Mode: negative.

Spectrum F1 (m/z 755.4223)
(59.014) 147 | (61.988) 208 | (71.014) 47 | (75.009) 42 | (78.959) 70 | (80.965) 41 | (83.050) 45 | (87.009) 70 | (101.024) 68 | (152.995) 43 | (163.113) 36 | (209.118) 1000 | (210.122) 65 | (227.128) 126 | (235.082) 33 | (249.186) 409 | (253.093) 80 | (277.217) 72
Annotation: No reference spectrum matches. No confident formula. Low-mass fragments fit 101.024 C4H5O3-, 87.009 C3H3O3-, 59.014 C2H3O2-. CE 27.5.

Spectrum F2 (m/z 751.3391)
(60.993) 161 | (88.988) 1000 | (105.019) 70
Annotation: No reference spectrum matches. Ranked ion formulas (unconfirmed): C34H55O18-, score 0.89. If C34H55O18-: main product ions: 105.019 C3H5O4-, 88.988 C2HO4-, 60.993 CHO3-. CE 27.5.

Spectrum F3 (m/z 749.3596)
(59.014) 1000 = C2H3O2- | (61.988) 259 | (71.014) 684 = C3H3O2- | (73.030) 168 = C3H5O2- | (83.014) 95 = C4H3O2- | (85.030) 253 = C4H5O2- | (87.009) 119 = C3H3O3- | (89.024) 301 = C3H5O3- | (101.024) 308 = C4H5O3- | (113.024) 372 = C5H5O3- | (119.035) 119 = C4H7O4- | (483.294) 85 | (501.306) 116 | (645.349) 722 = C32H53O13- | (646.357) 147 | (663.360) 661 = C32H55O14- (loss of C3H2O3) | (664.363) 135 | (705.380) 159
Annotation: Ion formula probably C35H57O17-. Confidence 0.73. CE 27.5.

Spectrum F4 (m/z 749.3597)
(59.014) 1000 = C2H3O2- | (60.993) 143 = CHO3- | (61.988) 231 | (71.014) 737 = C3H3O2- | (73.029) 154 = C3H5O2- | (83.014) 109 = C4H3O2- | (84.951) 157 | (85.030) 303 = C4H5O2- | (88.988) 824 = C2HO4- | (89.024) 359 = C3H5O3- | (101.024) 456 = C4H5O3- | (113.025) 376 = C5H5O3- | (191.056) 155 | (645.348) 988 | (646.351) 158 | (663.359) 831 | (664.363) 208 | (705.370) 390 = C34H57O15- (loss of CO2)
Annotation: Ion formula probably C35H57O17-. Confidence 0.73. CE 27.5.

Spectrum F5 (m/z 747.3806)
(59.014) 1000 = C2H3O2- | (61.988) 93 | (71.014) 631 = C3H3O2- | (73.029) 202 = C3H5O2- | (83.014) 72 = C4H3O2- | (84.951) 99 | (85.029) 183 = C4H5O2- | (89.024) 379 = C3H5O3- | (101.024) 451 = C4H5O3- | (113.024) 325 = C5H5O3- | (119.035) 187 = C4H7O4- | (143.035) 67 = C6H7O4- | (161.045) 97 | (179.056) 86 = C6H11O6- | (627.336) 74 | (643.334) 149 = C32H51O13- | (645.345) 103 | (661.347) 150 = C32H53O14- (loss of C4H6O2)
Annotation: Ion formula probably C36H59O16-. Confidence 0.83. CE 27.5.

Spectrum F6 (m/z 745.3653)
(59.014) 230 = C2H3O2- | (61.988) 73 | (71.014) 708 = C3H3O2- | (72.993) 163 = C2HO3- | (73.029) 52 = C3H5O2- | (83.014) 37 | (85.030) 101 = C4H5O2- | (89.024) 112 = C3H5O3- | (101.024) 153 = C4H5O3- | (113.025) 108 = C5H5O3- | (115.004) 40 = C4H3O4- | (119.035) 36 | (467.302) 56 = C26H43O7- | (629.354) 1000 = C32H53O12- | (630.357) 195 | (727.350) 39 | (745.367) 164 = C36H57O16- (precursor)
Annotation: Ion C36H57O16-, likely [M-H]- of C36H58O16; structure open. Confidence 0.86. CE 27.5.

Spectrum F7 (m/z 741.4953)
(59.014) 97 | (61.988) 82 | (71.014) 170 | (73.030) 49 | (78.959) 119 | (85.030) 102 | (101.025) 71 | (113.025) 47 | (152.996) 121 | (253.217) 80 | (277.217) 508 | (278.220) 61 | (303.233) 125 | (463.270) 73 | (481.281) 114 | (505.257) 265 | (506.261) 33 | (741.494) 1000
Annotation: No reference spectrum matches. No confident formula. Low-mass fragments fit 113.025 C5H5O3-, 101.025 C4H5O3-, 85.030 C4H5O2-, 73.030 C3H5O2-, 71.014 C3H3O2-, 59.014 C2H3O2-. CE 27.5.

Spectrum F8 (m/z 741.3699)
(59.014) 66 = C2H3O2- | (67.019) 74 = C4H3O- | (71.014) 40 = C3H3O2- | (85.029) 68 = C4H5O2- | (111.009) 1000 = C5H3O3- | (112.012) 34 | (629.354) 259 | (630.357) 52
Annotation: Ion formula probably C37H57O15-. Confidence 0.81. CE 27.5.

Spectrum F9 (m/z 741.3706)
(59.014) 142 = C2H3O2- | (61.988) 34 | (67.019) 61 = C4H3O- | (71.014) 45 = C3H3O2- | (85.030) 47 = C4H5O2- | (101.024) 34 | (111.009) 1000 = C5H3O3- | (112.012) 31 | (197.118) 63 = C11H17O3- | (629.354) 263 = C32H53O12- | (630.357) 49 | (741.368) 97 = C37H57O15- (precursor)
Annotation: Ion formula probably C37H57O15-. Confidence 0.81. CE 27.5.

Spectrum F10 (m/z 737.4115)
(59.014) 89 = C2H3O2- | (61.988) 36 | (69.035) 59 = C4H5O- | (71.014) 50 = C3H3O2- | (89.024) 22 | (101.024) 39 = C4H5O3- | (125.097) 24 = C8H13O- | (151.113) 33 = C10H15O- | (161.097) 35 = C11H13O- | (169.123) 23 = C10H17O2- | (179.108) 80 = C11H15O2- | (197.118) 469 = C11H17O3- | (198.121) 31 | (241.107) 21 | (253.092) 37 | (277.217) 556 | (278.221) 60 | (737.412) 1000 = C39H61O13- (precursor)
Annotation: Ion C39H61O13-, likely [M-H]- of C39H62O13; structure open. Confidence 0.77. CE 27.5.

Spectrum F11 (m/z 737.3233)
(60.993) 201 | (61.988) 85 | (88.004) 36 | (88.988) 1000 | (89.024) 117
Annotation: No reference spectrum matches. Ranked ion formulas (unconfirmed): C46H45N2O7-, score 0.38. Low-mass fragments fit 89.024 C3H5O3-. CE 27.5.

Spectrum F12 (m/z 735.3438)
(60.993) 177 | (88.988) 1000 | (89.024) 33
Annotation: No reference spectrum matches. Ranked ion formulas (unconfirmed): C34H55O17-, score 0.86. If C34H55O17-: assigned ions: 88.988 C2HO4-, 60.993 CHO3-. CE 27.5.

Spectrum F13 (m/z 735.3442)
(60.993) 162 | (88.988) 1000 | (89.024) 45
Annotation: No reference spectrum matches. Ranked ion formulas (unconfirmed): C34H55O17-, score 0.86. If C34H55O17-: fragments: 89.024 C3H5O3-, 88.988 C2HO4-, 60.993 CHO3-. CE 27.5.

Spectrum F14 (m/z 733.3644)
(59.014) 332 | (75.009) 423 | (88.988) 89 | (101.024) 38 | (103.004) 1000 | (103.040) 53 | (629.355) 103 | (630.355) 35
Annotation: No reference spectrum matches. No confident formula. Low-mass fragments fit 103.040 C4H7O3-, 103.004 C3H3O4-, 75.009 C2H3O3-, 59.014 C2H3O2-. CE 27.5.

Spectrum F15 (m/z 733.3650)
(59.014) 1000 = C2H3O2- | (71.014) 675 = C3H3O2- | (73.029) 165 = C3H5O2- | (83.014) 92 = C4H3O2- | (85.029) 328 = C4H5O2- | (89.024) 319 = C3H5O3- | (95.014) 94 = C5H3O2- | (101.024) 388 = C4H5O3- | (113.024) 396 = C5H5O3- | (119.035) 81 = C4H7O4- | (161.045) 97 = C6H9O5- | (467.301) 113 | (485.310) 161 | (629.354) 950 | (630.354) 199 | (647.365) 906 = C32H55O13- (loss of C3H2O3) | (648.371) 182 | (689.375) 171 = C34H57O14- (loss of CO2)
Annotation: Ion C35H57O16-, likely [M-H]- of C35H58O16; structure open. Confidence 0.84. CE 27.5.

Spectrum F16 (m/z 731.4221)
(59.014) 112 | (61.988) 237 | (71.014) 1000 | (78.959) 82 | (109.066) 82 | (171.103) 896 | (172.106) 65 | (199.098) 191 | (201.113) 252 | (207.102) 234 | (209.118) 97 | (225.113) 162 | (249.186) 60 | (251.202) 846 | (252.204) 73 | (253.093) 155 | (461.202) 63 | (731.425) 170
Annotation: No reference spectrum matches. No confident formula. Low-mass fragments fit 109.066 C7H9O-, 71.014 C3H3O2-, 59.014 C2H3O2-. CE 27.5.

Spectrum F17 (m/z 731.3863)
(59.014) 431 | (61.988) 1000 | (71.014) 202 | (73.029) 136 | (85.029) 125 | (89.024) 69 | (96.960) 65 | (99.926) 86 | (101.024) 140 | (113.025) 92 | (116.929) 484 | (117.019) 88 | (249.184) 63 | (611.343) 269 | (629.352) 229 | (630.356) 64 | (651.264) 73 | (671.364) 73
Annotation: The ion is C36H59O15-. CE 27.5.

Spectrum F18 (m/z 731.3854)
(59.014) 1000 = C2H3O2- | (71.014) 564 = C3H3O2- | (85.030) 268 = C4H5O2- | (89.024) 106 = C3H5O3- | (101.024) 190 = C4H5O3- | (103.018) 97 | (112.154) 102 | (113.025) 206 = C5H5O3- | (167.949) 109 | (483.283) 182 = C22H43O11- | (525.296) 190 | (611.345) 710 = C32H51O11- | (612.345) 242 | (629.355) 590 = C32H53O12- | (630.355) 147 | (656.374) 109
Annotation: Ion formula probably C36H59O15-. Confidence 0.58. CE 27.5.

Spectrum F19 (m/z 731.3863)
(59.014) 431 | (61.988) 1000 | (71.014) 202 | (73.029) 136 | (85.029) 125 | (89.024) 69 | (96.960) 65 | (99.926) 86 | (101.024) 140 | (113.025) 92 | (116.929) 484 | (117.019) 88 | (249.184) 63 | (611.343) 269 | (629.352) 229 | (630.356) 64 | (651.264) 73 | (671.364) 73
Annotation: The ion is C36H59O15-. CE 27.5.

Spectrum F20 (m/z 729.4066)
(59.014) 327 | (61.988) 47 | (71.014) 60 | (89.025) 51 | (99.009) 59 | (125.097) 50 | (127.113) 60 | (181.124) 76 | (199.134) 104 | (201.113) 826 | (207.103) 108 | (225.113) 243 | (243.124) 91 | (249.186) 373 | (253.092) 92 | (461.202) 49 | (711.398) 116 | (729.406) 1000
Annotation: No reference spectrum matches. No confident formula. Neutral losses: H2O to 711.398. Low-mass fragments fit 127.113 C8H15O-, 99.009 C4H3O3-, 89.025 C3H5O3-, 71.014 C3H3O2-, 59.014 C2H3O2-. CE 27.5.

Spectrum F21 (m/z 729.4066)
(59.014) 145 = C2H3O2- | (71.014) 979 = C3H3O2- | (73.029) 39 | (89.024) 58 = C3H5O3- | (109.066) 77 = C7H9O- | (163.113) 50 = C11H15O- | (171.103) 1000 = C9H15O3- | (172.106) 68 | (199.098) 177 = C10H15O4- | (201.113) 254 = C10H17O4- | (207.103) 210 = C12H15O3- | (225.113) 168 | (249.186) 749 = C16H25O2- | (250.190) 63 | (253.093) 108 | (461.202) 63 | (693.387) 42 = C37H57O12- (loss of 2 H2O) | (729.404) 169 = C37H61O14- (precursor)
Annotation: Ion C37H61O14-, likely [M-H]- of C37H62O14; structure open. Confidence 0.76. CE 27.5.

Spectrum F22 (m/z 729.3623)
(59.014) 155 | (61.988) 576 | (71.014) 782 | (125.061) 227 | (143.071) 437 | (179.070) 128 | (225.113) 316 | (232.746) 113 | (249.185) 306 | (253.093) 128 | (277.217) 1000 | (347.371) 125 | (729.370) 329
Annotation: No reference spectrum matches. No confident formula. Low-mass fragments fit 125.061 C7H9O2-, 71.014 C3H3O2-, 59.014 C2H3O2-. CE 27.5.

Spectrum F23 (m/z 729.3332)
(59.014) 263 = C2H3O2- | (71.014) 137 = C3H3O2- | (73.030) 63 = C3H5O2- | (85.029) 85 = C4H5O2- | (89.025) 35 | (96.960) 66 | (98.956) 34 | (99.009) 33 | (101.024) 85 = C4H5O3- | (113.025) 57 = C5H5O3- | (303.233) 105 | (481.280) 98 | (523.291) 1000 = C28H43O9- | (524.294) 205
Annotation: Ion C35H53O16-, likely [M-H]- of C35H54O16; structure open. Confidence 0.85. CE 27.5.

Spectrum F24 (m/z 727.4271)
(59.014) 200 = C2H3O2- | (61.988) 59 | (71.014) 246 = C3H3O2- | (73.029) 38 | (85.030) 109 = C4H5O2- | (87.009) 151 = C3H3O3- | (89.024) 107 = C3H5O3- | (101.024) 143 = C4H5O3- | (113.024) 170 = C5H5O3- | (115.076) 1000 = C6H11O2- | (119.035) 44 = C4H7O4- | (143.035) 37 | (161.046) 54 = C6H9O5- | (467.301) 57 = C26H43O7- | (611.343) 544 | (612.347) 94 | (629.354) 272 = C32H53O12- (loss of C6H10O) | (630.355) 54
Annotation: Ion formula probably C38H63O13-. Confidence 0.83. CE 27.5.

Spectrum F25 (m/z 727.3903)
(59.014) 96 = C2H3O2- | (61.988) 309 | (70.097) 81 | (152.996) 35 | (169.123) 87 = C10H17O2- | (171.103) 812 = C9H15O3- | (172.106) 50 | (197.118) 1000 = C11H17O3- | (198.121) 62 | (215.129) 113 = C11H19O4- | (249.186) 730 | (250.189) 53 | (253.092) 143 | (433.208) 63 = C20H33O10- | (709.381) 87 = C37H57O13- (loss of H2O) | (727.390) 59 = C37H59O14- (precursor)
Annotation: Ion formula probably C37H59O14-. Confidence 0.60. CE 27.5.

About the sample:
Species named by the depositors: Lycium chinense
MS platform: Q Exactive
Project: Reference metabolome of Lycium chinense, several tissues, redundant spectra removed
